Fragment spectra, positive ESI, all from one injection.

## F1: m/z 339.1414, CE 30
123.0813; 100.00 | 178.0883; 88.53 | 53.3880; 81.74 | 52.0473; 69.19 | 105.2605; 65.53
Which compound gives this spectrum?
The ion is C15H24NaO7+. Another ion of the same compound would help confirm this. Much of the strong signal is not assigned to this ion. The spectrum may be mixed. Observed at 28.1 min.

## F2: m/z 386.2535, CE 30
88.1121; 100.00 | 97.0647; 39.09 C6H9O+ | 102.1281; 29.86 | 143.0439; 29.00 | 146.1194; 26.05 | 50.9961; 24.72
Identity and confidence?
Ion formula probably C20H36NO6+. A better scan would help confirm this. Confidence 0.88. The spectrum may be mixed. Observed at 28.1 min.

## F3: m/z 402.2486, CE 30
88.1121; 100.00 C5H14N+ | 102.1276; 80.81 C6H16N+ | 90.7070; 39.72 | 308.4283; 39.28 | 242.5316; 37.65
What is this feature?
Ion formula probably C20H36NO7+. A better scan would help confirm this. Confidence 0.74. The spectrum may be mixed. Observed at 28.1 min.

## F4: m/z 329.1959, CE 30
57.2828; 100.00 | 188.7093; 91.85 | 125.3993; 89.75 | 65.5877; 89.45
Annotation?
Ion formula probably C17H29O6+. Another ion of the same compound would help confirm this. Much of the strong signal is not assigned to this ion. The spectrum may be mixed. Observed at 28.1 min.

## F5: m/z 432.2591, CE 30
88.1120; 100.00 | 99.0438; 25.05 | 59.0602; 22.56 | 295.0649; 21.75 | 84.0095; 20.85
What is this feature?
By mass alone: 99.0438 C5H7O2+, 88.1120 C5H14N+, 59.0602 C2H7N2+. The spectrum may be mixed. Observed at 28.1 min.

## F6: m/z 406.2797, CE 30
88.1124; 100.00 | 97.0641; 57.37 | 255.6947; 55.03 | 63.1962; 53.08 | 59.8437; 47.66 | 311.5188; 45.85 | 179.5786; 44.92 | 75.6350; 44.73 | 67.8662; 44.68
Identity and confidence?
Ion formula probably C20H40NO7+. A better scan would help confirm this. Much of the strong signal is not assigned to this ion. The spectrum may be mixed. Observed at 28.1 min.

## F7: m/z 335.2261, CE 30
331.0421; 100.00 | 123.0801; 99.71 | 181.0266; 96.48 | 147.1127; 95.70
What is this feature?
Ion formula probably C16H32NO6+. The selected precursor is its M+1 isotope peak. The spectrum may be mixed. Observed at 28.1 min.

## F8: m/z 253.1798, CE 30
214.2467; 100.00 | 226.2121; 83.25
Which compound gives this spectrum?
Ion formula probably C15H25O3+. A better scan would help confirm this. The spectrum may be mixed. Observed at 28.1 min.

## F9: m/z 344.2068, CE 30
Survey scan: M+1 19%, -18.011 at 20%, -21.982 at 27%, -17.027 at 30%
88.1119; 100.00 C5H14N+ | 74.0961; 42.85 C4H12N+ | 150.0710; 34.84 | 145.0435; 33.50
Identity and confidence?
Ion formula probably C17H30NO6+. A better scan would help confirm this. Confidence 0.85. Observed at 28.1 min.

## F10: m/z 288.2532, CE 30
106.0861; 100.00 C4H12NO2+ loss of C12H22O | 88.0757; 37.43 C4H10NO+ | 288.2524; 25.68 C16H34NO3+ precursor | 111.0806; 23.36 C7H11O+ loss of C9H23NO2 | 99.0437; 17.76 C5H7O2+ loss of C11H27NO | 111.1502; 16.91 | 225.1105; 16.89 | 266.9556; 15.94 | 271.7251; 14.64
Annotation?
[M+H]+ of C16H33NO3; a weak lead is Lauryl diethanolamide, CCCCCCCCCCCC(=O)N(CCO)CCO or something close to it. Confidence 0.65. The spectrum may be mixed. Observed at 28.1 min.
Chance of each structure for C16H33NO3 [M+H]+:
- Lauryl diethanolamide, CCCCCCCCCCCC(=O)N(CCO)CCO (0.47)
- none of these (0.53)

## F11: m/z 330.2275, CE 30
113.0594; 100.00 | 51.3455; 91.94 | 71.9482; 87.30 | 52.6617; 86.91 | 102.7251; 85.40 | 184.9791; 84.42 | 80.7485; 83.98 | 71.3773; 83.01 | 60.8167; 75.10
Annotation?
Ion formula probably C17H32NO5+. Much of the strong signal is not assigned to this ion. The spectrum may be mixed. Observed at 28.1 min.

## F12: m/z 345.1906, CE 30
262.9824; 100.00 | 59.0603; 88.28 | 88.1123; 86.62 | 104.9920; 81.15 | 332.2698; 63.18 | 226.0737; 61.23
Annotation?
Ion formula probably C17H29O7+. Another ion of the same compound would help confirm this. Much of the strong signal is not assigned to this ion. The spectrum may be mixed. Observed at 28.1 min.

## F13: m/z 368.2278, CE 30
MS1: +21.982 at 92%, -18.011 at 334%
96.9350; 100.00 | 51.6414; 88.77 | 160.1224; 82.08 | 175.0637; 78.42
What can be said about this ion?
Ion formula probably C16H34NO8+. Another ion of the same compound would help confirm this. Much of the strong signal is not assigned to this ion. Observed at 28.1 min.

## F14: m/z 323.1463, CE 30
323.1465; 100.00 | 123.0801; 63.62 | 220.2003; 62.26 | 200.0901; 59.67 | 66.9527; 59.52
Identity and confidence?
The ion is C15H24NaO6+. Another ion of the same compound would help confirm this. Much of the strong signal is not assigned to this ion. The spectrum may be mixed. Observed at 28.1 min.

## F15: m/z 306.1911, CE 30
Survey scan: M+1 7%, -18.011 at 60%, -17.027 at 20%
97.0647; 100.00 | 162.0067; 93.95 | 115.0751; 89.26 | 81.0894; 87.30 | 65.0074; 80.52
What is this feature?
Ion formula probably C14H28NO6+. A better scan would help confirm this. Much of the strong signal is not assigned to this ion. Observed at 28.1 min.

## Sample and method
MS platform: Thermo Orbitrap ID-X Tribrid
Method: positive mode lipidomics, C18
Run type: pooled QC
Sample: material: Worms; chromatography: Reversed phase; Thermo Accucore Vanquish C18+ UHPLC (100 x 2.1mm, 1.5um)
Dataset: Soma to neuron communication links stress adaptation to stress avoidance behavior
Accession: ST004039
